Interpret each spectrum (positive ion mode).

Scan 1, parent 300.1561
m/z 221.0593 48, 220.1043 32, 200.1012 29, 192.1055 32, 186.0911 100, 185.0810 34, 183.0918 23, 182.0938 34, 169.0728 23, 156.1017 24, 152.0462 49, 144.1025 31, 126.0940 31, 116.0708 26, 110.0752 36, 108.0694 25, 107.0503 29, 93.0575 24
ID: Low-mass fragments fit 144.1025 C7H14NO2+, 116.0708 C5H10NO2+, 107.0503 C7H7O+. RT 1.0 min.

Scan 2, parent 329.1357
m/z 311.1258 59 C14H19N2O6+ (H2O lost), 293.1142 27 C14H17N2O5+ (2 H2O lost), 265.1186 39 C13H17N2O4+ (CH2O2 + H2O lost), 247.1057 31, 233.0911 31 C12H13N2O3+ (C2H8O4 lost), 231.1129 18 C13H15N2O2+ (CH6O5 lost), 225.0997 19 C11H15NO4+•, 224.0918 59 C11H14NO4+, 222.1160 18, 210.0750 18 C10H12NO4+, 206.0813 32 C11H12NO3+, 200.0997 22, 197.0995 49, 196.0971 100 C10H14NO3+, 178.0851 92 C10H12NO2+, 160.0758 38 C10H10NO+, 154.0852 18 C8H12NO2+, 108.0440 24 C6H6NO+
ID: Ion C14H21N2O7+, likely [M+H]+ of C14H20N2O7; structure open. Estimated probability 0.86. RT 0.7 min.

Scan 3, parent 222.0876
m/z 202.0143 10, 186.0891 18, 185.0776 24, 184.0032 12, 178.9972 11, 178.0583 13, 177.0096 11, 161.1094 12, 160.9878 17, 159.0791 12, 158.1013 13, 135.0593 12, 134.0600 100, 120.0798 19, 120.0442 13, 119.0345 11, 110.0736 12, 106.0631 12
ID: Ion C10H12N3O3+, likely [M+H]+ of C10H11N3O3; structure open. RT 1.2 min.

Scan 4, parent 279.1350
m/z 279.1322 22 C14H19N2O4+ (precursor), 263.1384 50, 261.1221 100 C14H17N2O3+ (H2O lost), 232.0821 31, 231.0762 97 C12H11N2O3+ (C2H8O lost), 182.0593 16 C12H8NO+ (C2H11NO3 lost), 177.0909 19 C11H13O2+, 176.0678 18, 165.0553 20 C9H9O3+, 163.0881 24, 161.0692 54, 158.0604 20 C10H8NO+, 145.0778 18, 136.0746 64 C8H10NO+, 130.0665 24, 129.1016 21 C6H13N2O+, 119.0494 18 C8H7O+, 116.0701 25 C5H10NO2+
ID: Ion C14H19N2O4+, likely [M+H]+ of C14H18N2O4; structure open. A better scan would help confirm this. Estimated probability 0.72. RT 0.9 min.

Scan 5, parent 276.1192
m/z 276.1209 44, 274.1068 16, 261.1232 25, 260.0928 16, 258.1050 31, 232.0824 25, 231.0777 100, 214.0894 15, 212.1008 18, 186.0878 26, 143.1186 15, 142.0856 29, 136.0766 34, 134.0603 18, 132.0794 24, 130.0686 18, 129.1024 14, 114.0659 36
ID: Precursor loses C6H10O5 to 114.0659. Low-mass fragments fit 143.1186 C7H15N2O+, 136.0766 C8H10NO+. Often a marker: 136.0766 (tyrosine immonium); isomers are possible. RT 0.7 min.

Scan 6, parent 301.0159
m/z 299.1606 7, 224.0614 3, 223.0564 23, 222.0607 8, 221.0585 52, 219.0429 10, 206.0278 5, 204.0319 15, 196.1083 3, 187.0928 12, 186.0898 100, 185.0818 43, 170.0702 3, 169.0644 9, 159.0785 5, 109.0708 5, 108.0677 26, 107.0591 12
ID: Precursor loses SO3 to 221.0585. Formula candidates: C10H10ClN4O3S+, score 0.18. RT 0.8 min.

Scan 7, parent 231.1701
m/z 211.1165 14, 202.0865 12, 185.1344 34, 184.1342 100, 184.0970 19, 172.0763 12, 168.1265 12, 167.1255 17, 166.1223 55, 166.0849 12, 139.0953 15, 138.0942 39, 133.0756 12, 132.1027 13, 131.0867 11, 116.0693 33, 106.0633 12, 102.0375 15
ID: Low-mass fragments fit 132.1027 C6H14NO2+. RT 1.1 min.

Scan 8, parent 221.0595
m/z 221.0593 22 C10H10ClN4+ (precursor), 204.0774 10, 187.0939 19, 186.0898 99 C10H10N4+•, 185.0824 100 C10H9N4+ (HCl lost), 184.0691 9, 170.0703 9 C10H8N3+ (H2ClN lost), 169.0641 10 C10H7N3+•, 166.0874 10, 159.0801 9, 135.0646 9, 134.0595 94 C6H6N4+•, 120.0804 39 C8H10N+, 120.0451 10, 108.0675 80 C6H8N2+•, 107.0599 25 C6H7N2+, 106.0639 12, 103.0537 9 C8H7+
ID: Ion C10H10ClN4+, likely [M+H]+ of C10H9ClN4; structure open. Estimated probability 0.80. RT 0.9 min.

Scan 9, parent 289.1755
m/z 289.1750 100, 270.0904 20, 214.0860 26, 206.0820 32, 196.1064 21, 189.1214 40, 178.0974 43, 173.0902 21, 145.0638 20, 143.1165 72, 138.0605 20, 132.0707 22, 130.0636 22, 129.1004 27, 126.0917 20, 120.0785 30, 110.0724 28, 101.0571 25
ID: Precursor loses C6H10O4 to 143.1165. RT 1.0 min.

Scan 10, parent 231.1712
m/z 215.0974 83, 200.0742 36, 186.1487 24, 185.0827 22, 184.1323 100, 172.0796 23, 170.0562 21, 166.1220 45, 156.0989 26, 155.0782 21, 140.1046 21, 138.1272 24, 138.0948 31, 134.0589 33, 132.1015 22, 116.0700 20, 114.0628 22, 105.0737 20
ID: Best ion formula, uncertain: C11H23N2O3+. Some main peaks are unassigned, so the spectrum may be mixed. RT 0.8 min.

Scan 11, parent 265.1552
m/z 265.1546 69 C14H21N2O3+ (precursor), 206.0619 7, 176.0709 8 C10H10NO2+ (C4H11NO lost), 167.0766 8, 166.1026 12, 165.1025 100 C9H13N2O+, 164.0699 8 C9H10NO2+, 152.0689 8, 150.0631 10, 147.0904 12, 146.0627 10, 144.0480 18, 134.0578 8, 129.1006 8, 123.0918 15 C7H11N2+, 122.0712 13, 120.0807 15 C8H10N+, 110.0708 7
ID: Ion C14H21N2O3+, likely [M+H]+ of C14H20N2O3; structure open. Estimated probability 0.78. RT 0.9 min.

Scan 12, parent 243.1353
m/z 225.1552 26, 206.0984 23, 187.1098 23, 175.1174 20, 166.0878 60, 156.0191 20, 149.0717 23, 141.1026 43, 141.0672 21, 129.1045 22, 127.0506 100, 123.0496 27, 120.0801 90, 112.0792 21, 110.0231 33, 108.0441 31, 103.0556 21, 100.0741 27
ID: Best ion formula, uncertain: C11H19N2O4+. A better scan would help confirm this. RT 0.6 min.

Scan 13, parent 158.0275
m/z 158.0278 67 C6H8NO2S+ (precursor), 140.0179 22, 133.0664 4, 131.0358 5, 125.0219 7, 123.0142 5, 120.0263 4, 115.0273 6, 114.8648 4, 114.0298 5, 114.0253 12, 113.0287 100, 112.8831 5, 112.1108 12, 112.0757 4, 112.0209 98 C5H6NS+ (CH2O2 lost), 109.9375 4, 107.0616 4
ID: Best ion formula, uncertain: C6H8NO2S+. This spectrum alone may not be enough to confirm it. Estimated probability 0.73. RT 0.6 min.
Candidates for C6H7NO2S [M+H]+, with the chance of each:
- Cc1ncsc1CC(=O)O, p=0.46
- not listed, p=0.54

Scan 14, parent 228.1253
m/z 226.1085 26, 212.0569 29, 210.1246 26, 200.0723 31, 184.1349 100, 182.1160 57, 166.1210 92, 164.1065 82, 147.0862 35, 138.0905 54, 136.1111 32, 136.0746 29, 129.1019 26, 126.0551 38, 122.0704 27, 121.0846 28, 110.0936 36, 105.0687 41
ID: Best ion formula, uncertain: C11H18NO4+. A better scan would help confirm this. RT 0.7 min.

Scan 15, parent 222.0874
m/z 222.0877 10 C10H12N3O3+ (precursor), 204.0768 9 C10H10N3O2+ (H2O lost), 187.0938 12, 186.0896 100, 185.0820 89, 169.0641 16 C10H7N3+•, 168.0559 7 C10H6N3+ (3 H2O lost), 166.0880 11, 159.0786 7, 158.0686 8, 135.0623 8, 134.0605 77 C8H8NO+ (C2H4N2O2 lost), 120.0807 40 C8H10N+, 120.0444 9 C7H6NO+, 109.0721 7, 108.0681 74 C6H8N2+•, 107.0606 38 C6H7N2+, 103.0532 10 C8H7+
ID: Best ion formula, uncertain: C10H12N3O3+. This spectrum alone may not be enough to confirm it. Estimated probability 0.69. RT 0.9 min.
Candidates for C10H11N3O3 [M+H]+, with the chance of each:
- phorbatopsin B, NC1=NC(=O)C(C(O)c2ccc(O)cc2)N1, p=0.11
- not listed, p=0.89

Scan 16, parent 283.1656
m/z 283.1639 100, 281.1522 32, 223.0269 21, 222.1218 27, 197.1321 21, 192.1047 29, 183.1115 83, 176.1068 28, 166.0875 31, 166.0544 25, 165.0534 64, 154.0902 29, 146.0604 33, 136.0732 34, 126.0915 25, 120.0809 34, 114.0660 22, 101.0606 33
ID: Best ion formula, uncertain: C14H23N2O4+. This spectrum alone may not be enough to confirm it. RT 1.0 min.

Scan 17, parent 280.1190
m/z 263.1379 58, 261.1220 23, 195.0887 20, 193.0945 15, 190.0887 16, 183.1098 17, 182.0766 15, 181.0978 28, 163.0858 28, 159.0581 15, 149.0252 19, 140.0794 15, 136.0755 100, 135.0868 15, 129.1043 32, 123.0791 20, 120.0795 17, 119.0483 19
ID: Best ion formula, uncertain: C14H18NO5+. Some main peaks are unassigned, so the spectrum may be mixed. RT 0.7 min.

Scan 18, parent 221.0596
m/z 221.0589 26 C10H10ClN4+ (precursor), 187.0916 8, 186.0904 100 C10H10N4+•, 185.0828 63 C10H9N4+ (HCl lost), 176.0792 24, 169.0640 15 C10H7N3+•, 161.0747 8, 160.0643 9, 159.0771 10, 158.0953 9, 148.0599 13, 134.0598 11 C6H6N4+•, 130.0664 14, 123.0907 8, 120.0807 10 C8H10N+, 110.0701 8, 108.0677 63 C6H8N2+•, 107.0603 26 C6H7N2+
ID: Ion C10H10ClN4+, likely [M+H]+ of C10H9ClN4; structure open. Estimated probability 0.80. RT 0.6 min.

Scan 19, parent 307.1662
m/z 307.1670 55 C16H23N2O4+ (precursor), 305.1492 23, 228.0607 19, 216.0061 16, 208.1133 24, 207.1125 100 C11H15N2O2+, 207.0751 17 C10H11N2O3+, 199.0295 17, 188.0744 18, 187.1202 18, 167.0719 17 C12H9N+•, 165.0604 20, 130.0867 21 C6H12NO2+, 129.1032 19 C6H13N2O+, 120.0812 42 C8H10N+, 108.0440 25 C6H6NO+, 101.0599 16 C5H9O2+, 100.0748 95 C5H10NO+
ID: Best ion formula, uncertain: C16H23N2O4+. This spectrum alone may not be enough to confirm it. Estimated probability 0.70. RT 1.0 min.

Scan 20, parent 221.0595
m/z 221.0591 17 C10H10ClN4+ (precursor), 204.0735 7, 187.0925 11, 186.0890 97 C10H10N4+•, 185.0825 100 C10H9N4+ (HCl lost), 170.0709 9 C10H8N3+ (H2ClN lost), 169.0628 8, 166.0887 7, 159.0791 10, 146.0709 6 C8H8N3+ (C2H2ClN lost), 134.0597 73 C6H6N4+•, 120.0807 42 C8H10N+, 111.0478 6, 109.0719 7, 108.0680 54 C6H8N2+•, 108.0454 8, 107.0601 31 C6H7N2+, 106.0647 12 C7H8N+
ID: Ion C10H10ClN4+, likely [M+H]+ of C10H9ClN4; structure open. Estimated probability 0.71. RT 0.8 min.
Candidates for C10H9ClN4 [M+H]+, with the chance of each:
- 4-N-(6-chloropyridazin-3-yl)benzene-1,4-diamine, Nc1ccc(Nc2ccc(Cl)nn2)cc1, p=0.11
- Nc1ccc(Nc2nccc(Cl)n2)cc1 (in silico), p=0.05
- not listed, p=0.84

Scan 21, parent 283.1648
m/z 283.1655 100, 281.1590 17, 209.0949 17, 197.1284 36 C10H17N2O2+ (C4H6O2 lost), 188.0732 22, 183.1138 88 C9H15N2O2+, 165.0531 23, 164.1045 17, 160.0736 17, 157.1033 15, 147.0632 17, 146.0594 43 C9H8NO+, 137.0587 18 C8H9O2+, 136.0752 17 C8H10NO+, 122.0586 17, 120.0805 18 C8H10N+, 118.0657 16 C8H8N+, 110.0719 15
ID: Best ion formula, uncertain: C14H23N2O4+. This spectrum alone may not be enough to confirm it. Estimated probability 0.66. RT 1.2 min.

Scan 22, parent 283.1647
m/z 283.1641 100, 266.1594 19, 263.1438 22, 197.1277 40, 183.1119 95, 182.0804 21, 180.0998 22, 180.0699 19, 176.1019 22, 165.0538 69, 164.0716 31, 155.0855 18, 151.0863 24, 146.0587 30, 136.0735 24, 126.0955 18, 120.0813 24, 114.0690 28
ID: Low-mass fragments fit 120.0813 C8H10N+. Often a marker: 120.0813 (phenylalanine immonium); isomers are possible. Formula candidates: C14H23N2O4+, score 0.13. RT 1.0 min.

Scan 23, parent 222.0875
m/z 222.0897 6 C10H12N3O3+ (precursor), 187.0934 15, 186.0897 100, 185.0819 92, 170.0697 8, 169.0645 14 C10H7N3+•, 159.0789 5, 158.0700 7, 135.0636 7, 134.0599 71 C8H8NO+ (C2H4N2O2 lost), 120.0810 30 C8H10N+, 120.0435 5 C7H6NO+, 119.0373 6, 109.0701 9, 108.0679 69 C6H8N2+•, 107.0601 39 C6H7N2+, 106.0667 9, 103.0545 8 C8H7+
ID: Best ion formula, uncertain: C10H12N3O3+. This spectrum alone may not be enough to confirm it. Estimated probability 0.66. RT 0.9 min.

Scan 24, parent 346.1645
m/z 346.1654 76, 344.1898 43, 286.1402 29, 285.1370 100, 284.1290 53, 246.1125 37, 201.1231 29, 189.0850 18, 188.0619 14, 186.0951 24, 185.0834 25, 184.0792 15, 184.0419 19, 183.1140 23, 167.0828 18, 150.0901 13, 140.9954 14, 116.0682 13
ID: Best ion formula, uncertain: C19H24NO5+. A better scan would help confirm this. RT 1.0 min.

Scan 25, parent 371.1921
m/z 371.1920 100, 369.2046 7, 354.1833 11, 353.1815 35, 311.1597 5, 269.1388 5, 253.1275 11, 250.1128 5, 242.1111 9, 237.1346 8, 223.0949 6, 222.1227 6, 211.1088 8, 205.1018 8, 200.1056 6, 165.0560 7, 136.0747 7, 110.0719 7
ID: Precursor loses H2O to 353.1815. RT 0.7 min.

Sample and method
Organism or sample type: Homo sapiens
Acquired on: maXis
Study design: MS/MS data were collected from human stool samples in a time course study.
Method: maXis instrument, MS/MS
Material: stool
Title: Human Stool Study from Human Stool
Tags: Human, Time Course, Stool
MassIVE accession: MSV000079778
